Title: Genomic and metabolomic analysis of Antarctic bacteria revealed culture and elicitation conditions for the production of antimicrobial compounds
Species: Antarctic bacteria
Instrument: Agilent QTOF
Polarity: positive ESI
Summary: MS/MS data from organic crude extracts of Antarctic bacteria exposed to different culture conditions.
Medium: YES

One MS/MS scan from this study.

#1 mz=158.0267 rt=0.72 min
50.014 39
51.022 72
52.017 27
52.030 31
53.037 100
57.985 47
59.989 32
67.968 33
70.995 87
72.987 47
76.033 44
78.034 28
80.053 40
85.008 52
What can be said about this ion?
Ion C6H8NO2S+, likely [M+H]+ of C6H7NO2S; structure open. Confidence 0.86.
Assigned peaks: 51.022 = C4H3+; 52.017 = C3H2N+; 53.037 = C4H5+; 59.989 = CH2NS+; 70.995 = C3H3S+; 78.034 = C5H4N+
Possible structures for C6H7NO2S [M+H]+ (probability): Benzenesulfonamide, NS(=O)(=O)c1ccccc1 (8%); 2-(5-methyl-1,2-thiazol-4-yl)acetic acid, Cc1sncc1CC(=O)O (5%); 4,5-dihydrothiazepine-4-carboxylic acid, O=C(O)C1C=NSC=CC1 (4%); none of these (83%)
